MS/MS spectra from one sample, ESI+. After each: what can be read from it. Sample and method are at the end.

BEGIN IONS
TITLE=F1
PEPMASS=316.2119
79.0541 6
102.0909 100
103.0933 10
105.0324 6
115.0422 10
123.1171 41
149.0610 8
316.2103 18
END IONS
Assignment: Likely formula C16H29NO5 ([M+H]+, ion C16H30NO5+). Likely class: Fatty Acyls. Confidence 0.89. Observed at 154 s.
Structure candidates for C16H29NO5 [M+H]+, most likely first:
11% COC(=O)CCC(=O)OCCN1C(C)(C)CC(O)CC1(C)C
3% CC1(C)CC(OC(=O)CCCC(=O)O)CC(C)(C)N1CCO (in silico)
3% COC(=O)CCC(=O)OC1CC(C)(C)N(CCO)C(C)(C)C1 (in silico)
83% something else
Assigned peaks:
79.0541 C6H7+
102.0909 C5H12NO+
105.0324 C7H5O+
115.0422 C8H5N+•
123.1171 C9H15+
316.2103 C16H30NO5+ (precursor)

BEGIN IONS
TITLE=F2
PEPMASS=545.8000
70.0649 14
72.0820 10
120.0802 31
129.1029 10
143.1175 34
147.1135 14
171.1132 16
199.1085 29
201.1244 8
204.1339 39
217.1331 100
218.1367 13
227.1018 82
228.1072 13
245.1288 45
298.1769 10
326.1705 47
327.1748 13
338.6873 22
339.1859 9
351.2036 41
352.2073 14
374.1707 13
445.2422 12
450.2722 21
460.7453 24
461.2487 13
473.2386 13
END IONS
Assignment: Fragments with one fitting formula: 120.0802 C8H10N+, 70.0649 C4H8N+. No formula scored well. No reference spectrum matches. Observed at 254 s.

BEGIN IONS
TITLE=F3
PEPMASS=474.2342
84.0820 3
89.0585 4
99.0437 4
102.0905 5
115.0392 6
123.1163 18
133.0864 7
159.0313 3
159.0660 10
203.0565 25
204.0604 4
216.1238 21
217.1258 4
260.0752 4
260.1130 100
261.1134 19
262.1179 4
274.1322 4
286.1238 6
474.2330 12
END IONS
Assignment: Ion formula probably C22H36NO10+. Confidence 0.70. Observed at 218 s.
Assigned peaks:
102.0905 C5H12NO+
115.0392 C5H7O3+
123.1163 C9H15+
133.0864 C6H13O3+
203.0565 C11H9NO3+•
260.0752 C10H14NO7+
260.1130 C11H18NO6+
474.2330 C22H36NO10+ (precursor)

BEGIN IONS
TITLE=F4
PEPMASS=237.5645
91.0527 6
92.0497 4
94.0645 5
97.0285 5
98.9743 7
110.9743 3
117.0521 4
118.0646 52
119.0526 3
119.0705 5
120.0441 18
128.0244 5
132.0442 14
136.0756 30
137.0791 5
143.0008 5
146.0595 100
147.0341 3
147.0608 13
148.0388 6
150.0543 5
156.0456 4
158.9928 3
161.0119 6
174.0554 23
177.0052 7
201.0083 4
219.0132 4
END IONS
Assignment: No formula scored well. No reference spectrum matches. Observed at 31 s.

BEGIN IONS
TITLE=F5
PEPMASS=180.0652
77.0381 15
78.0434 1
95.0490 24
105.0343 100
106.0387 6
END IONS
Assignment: Ion formula probably C9H10NO3+. The call may need more than this one scan. Confidence 0.60. Observed at 85 s.
Assigned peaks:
77.0381 C6H5+
95.0490 C6H7O+
105.0343 C7H5O+

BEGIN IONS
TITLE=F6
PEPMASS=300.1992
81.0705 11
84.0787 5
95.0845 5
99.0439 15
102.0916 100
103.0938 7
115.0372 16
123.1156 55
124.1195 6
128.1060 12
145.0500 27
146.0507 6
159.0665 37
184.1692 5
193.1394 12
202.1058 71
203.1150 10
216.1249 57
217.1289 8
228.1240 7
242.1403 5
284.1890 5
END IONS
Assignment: Reads as magnesium adduct ion (MgC12H31NO4Na+). Confidence 0.56. Observed at 216 s.

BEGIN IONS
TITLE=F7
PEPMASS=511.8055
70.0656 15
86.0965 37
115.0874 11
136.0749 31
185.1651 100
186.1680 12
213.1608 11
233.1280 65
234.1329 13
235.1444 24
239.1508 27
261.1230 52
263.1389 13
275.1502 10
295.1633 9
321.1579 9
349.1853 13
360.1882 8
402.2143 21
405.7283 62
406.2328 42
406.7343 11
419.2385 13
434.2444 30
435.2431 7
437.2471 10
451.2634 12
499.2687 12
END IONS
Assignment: Fragments with one fitting formula: 86.0965 C5H12N+, 70.0656 C4H8N+. No formula scored well. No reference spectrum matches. Observed at 260 s.

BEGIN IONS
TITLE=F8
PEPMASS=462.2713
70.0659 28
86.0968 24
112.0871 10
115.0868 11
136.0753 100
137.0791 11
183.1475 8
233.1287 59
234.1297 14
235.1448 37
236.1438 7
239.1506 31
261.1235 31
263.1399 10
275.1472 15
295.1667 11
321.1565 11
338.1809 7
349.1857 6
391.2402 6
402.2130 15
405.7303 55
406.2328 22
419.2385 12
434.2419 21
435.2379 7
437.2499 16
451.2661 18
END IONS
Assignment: Fragments with one fitting formula: 115.0868 C5H11N2O+, 86.0968 C5H12N+. No formula scored well. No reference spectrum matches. Observed at 252 s.

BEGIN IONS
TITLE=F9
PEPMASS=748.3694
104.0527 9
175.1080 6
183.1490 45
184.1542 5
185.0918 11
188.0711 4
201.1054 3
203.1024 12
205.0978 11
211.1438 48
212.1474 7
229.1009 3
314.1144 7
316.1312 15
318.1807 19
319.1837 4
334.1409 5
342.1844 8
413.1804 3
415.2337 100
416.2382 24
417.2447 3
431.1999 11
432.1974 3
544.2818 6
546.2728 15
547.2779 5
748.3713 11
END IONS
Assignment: Tentatively CSCCC(NC(=O)C(NC(=O)C(N)C(C)O)C(C)O)C(=O)N1CCCC1C(=O)NC(CC(C)C)C(=O)NC(Cc1c[nH]c2ccccc12)C(=O)O or a related isomer (C35H53N7O9S, [M+H]+). Likely class: Carboxylic acids and derivatives. Confidence 0.56. Observed at 263 s.
Structure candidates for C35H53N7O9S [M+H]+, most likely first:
56% CSCCC(NC(=O)C(NC(=O)C(N)C(C)O)C(C)O)C(=O)N1CCCC1C(=O)NC(CC(C)C)C(=O)NC(Cc1c[nH]c2ccccc12)C(=O)O
5% CCC(C)C(NC(=O)C1CCCN1C(=O)C(CCSC)NC(=O)C(NC(=O)C(N)C(C)O)C(C)O)C(=O)NC(Cc1c[nH]c2ccccc12)C(=O)O (in silico)
39% something else
Assigned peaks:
104.0527 C4H10NS+
175.1080 C7H15N2O3+
183.1490 C10H19N2O+
185.0918 C8H13N2O3+
203.1024 C8H15N2O4+
205.0978 C11H13N2O2+
211.1438 C11H19N2O2+
318.1807 C17H24N3O3+
748.3713 C35H54N7O9S+ (precursor)

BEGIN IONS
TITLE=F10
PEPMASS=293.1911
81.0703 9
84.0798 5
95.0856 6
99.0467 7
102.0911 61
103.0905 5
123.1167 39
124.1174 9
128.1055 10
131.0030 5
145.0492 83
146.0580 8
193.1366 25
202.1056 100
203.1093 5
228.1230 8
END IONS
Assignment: Fragments with one fitting formula: 123.1167 C9H15+, 95.0856 C7H11+, 84.0798 C5H10N+, 81.0703 C6H9+. No formula scored well. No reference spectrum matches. Observed at 195 s.

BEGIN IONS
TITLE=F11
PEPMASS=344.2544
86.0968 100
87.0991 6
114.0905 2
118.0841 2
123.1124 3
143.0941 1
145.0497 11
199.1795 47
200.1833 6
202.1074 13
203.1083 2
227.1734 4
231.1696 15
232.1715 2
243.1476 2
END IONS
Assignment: Tentatively Leu-Ile-Val, CCC(C)C(NC(=O)C(N)CC(C)C)C(=O)NC(C(=O)O)C(C)C or a related isomer (C17H33N3O4, [M+H]+). Confidence 0.52. Observed at 209 s.
Structure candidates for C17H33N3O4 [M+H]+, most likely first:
18% Ile-Ile-Val, CCC(C)C(N)C(=O)NC(C(=O)NC(C(=O)O)C(C)C)C(C)CC
7% Leu-Ile-Val, CCC(C)C(NC(=O)C(N)CC(C)C)C(=O)NC(C(=O)O)C(C)C
7% Ile-Leu-Val, CCC(C)C(N)C(=O)NC(CC(C)C)C(=O)NC(C(=O)O)C(C)C
5% Leu-Leu-Val, CC(C)CC(N)C(=O)NC(CC(C)C)C(=O)NC(C(=O)O)C(C)C
63% something else
Assigned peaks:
86.0968 C5H12N+
145.0497 C6H9O4+
199.1795 C11H23N2O+
202.1074 C9H16NO4+
231.1696 C11H23N2O3+

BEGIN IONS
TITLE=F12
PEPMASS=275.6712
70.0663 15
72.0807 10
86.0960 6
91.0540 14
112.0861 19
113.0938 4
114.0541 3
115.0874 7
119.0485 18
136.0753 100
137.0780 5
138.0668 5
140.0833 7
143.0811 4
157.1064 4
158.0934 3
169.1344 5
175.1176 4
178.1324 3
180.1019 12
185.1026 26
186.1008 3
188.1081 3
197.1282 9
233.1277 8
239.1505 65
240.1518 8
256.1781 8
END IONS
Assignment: Fragments with one fitting formula: 72.0807 C4H10N+. No formula scored well. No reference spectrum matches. Observed at 203 s.

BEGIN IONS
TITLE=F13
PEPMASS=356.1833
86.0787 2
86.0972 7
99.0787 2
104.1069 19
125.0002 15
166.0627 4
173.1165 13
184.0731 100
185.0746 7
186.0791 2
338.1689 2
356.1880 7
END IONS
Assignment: Probably LPC 6:0, C14H30NO7P, as [M+H]+. Confidence 0.75. Observed at 205 s.
Assigned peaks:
86.0972 C5H12N+
104.1069 C5H14NO+
125.0002 C2H6O4P+
173.1165 C9H17O3+
184.0731 C5H15NO4P+

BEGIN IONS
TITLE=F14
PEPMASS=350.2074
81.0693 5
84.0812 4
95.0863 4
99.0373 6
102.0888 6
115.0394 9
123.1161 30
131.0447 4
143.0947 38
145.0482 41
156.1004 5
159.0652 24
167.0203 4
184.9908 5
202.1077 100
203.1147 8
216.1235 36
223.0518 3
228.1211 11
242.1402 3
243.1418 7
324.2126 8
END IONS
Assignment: Fragments with one fitting formula: 123.1161 C9H15+, 115.0394 C5H7O3+. Candidate ion formulas, none certain: C18H28N3O4+ 0.47. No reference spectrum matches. Observed at 227 s.

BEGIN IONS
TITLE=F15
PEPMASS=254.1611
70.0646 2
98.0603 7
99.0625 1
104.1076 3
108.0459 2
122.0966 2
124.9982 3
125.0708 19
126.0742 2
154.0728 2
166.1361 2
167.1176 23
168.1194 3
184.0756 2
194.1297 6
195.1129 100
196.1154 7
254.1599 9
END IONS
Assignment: Tentatively Verpacamide A, NC(N)=NCCCC1NC(=O)C2CCCN2C1=O or a related isomer (C11H19N5O2, [M+H]+). Likely class: Carboxylic acids and derivatives. Confidence 0.68. Observed at 25 s.
Structure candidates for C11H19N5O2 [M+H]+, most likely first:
68% Verpacamide A, NC(N)=NCCCC1NC(=O)C2CCCN2C1=O
32% something else
Assigned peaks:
98.0603 C5H8NO+
125.0708 C6H9N2O+
167.1176 C9H15N2O+
195.1129 C10H15N2O2+
254.1599 C11H20N5O2+ (precursor)

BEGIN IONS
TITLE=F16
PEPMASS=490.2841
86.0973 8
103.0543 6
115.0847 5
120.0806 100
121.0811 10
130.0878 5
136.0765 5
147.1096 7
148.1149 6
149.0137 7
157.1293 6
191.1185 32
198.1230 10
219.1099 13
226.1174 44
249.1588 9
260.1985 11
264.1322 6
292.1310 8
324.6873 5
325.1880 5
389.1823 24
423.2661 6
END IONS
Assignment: Fragments with one fitting formula: 120.0806 C8H10N+, 103.0543 C8H7+. No formula scored well. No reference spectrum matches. Observed at 250 s.

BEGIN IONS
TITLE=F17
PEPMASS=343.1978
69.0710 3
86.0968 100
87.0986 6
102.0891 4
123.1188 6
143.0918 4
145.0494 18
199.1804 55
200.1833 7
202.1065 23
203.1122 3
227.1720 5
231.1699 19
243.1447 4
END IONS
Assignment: Candidate ion formulas, none certain: C15H27N4O5+ 0.52. The first would be C15H26N4O5 as [M+H]+. Assuming C15H27N4O5+: peaks explained: 243.1447 C10H19N4O3+, 231.1699 C11H23N2O3+, 202.1065 C9H16NO4+, 199.1804 C11H23N2O+, 145.0494 C6H9O4+, 143.0918 C5H11N4O+, 86.0968 C5H12N+. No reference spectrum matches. Observed at 209 s.

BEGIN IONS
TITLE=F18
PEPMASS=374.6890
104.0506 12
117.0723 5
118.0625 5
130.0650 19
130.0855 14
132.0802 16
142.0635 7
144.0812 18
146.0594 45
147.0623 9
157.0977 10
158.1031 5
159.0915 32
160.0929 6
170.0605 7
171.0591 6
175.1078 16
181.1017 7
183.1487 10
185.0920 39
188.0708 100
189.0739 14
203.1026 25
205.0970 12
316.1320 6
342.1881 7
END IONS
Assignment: Fragments with one fitting formula: 159.0915 C10H11N2+, 144.0812 C10H10N+, 132.0802 C9H10N+, 130.0650 C9H8N+. No formula scored well. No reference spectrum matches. Observed at 264 s.

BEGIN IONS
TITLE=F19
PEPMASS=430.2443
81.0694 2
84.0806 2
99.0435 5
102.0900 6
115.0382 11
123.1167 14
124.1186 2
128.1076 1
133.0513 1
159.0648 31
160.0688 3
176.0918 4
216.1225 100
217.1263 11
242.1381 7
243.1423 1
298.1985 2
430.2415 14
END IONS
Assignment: Likely COC(=O)CCC(=O)OCCN1C(C)(C)CC(OC(=O)CCC(=O)OC)CC1(C)C (C21H35NO8, [M+H]+). Likely class: Carboxylic acids and derivatives. Confidence 0.78. Observed at 234 s.
Structure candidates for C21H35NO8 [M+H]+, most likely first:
78% COC(=O)CCC(=O)OCCN1C(C)(C)CC(OC(=O)CCC(=O)OC)CC1(C)C
22% something else
Assigned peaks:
99.0435 C5H7O2+
115.0382 C5H7O3+
123.1167 C9H15+
159.0648 C7H11O4+
216.1225 C10H18NO4+
242.1381 C12H20NO4+
430.2415 C21H36NO8+ (precursor)

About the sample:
Source given for the study: food metagenome
MS platform: maXis
Run details: material: Milk_cows_fluid_whole
Project: Qemistree Food data set with inputs
Tags: food, metabolome, Global FoodOmics
MassIVE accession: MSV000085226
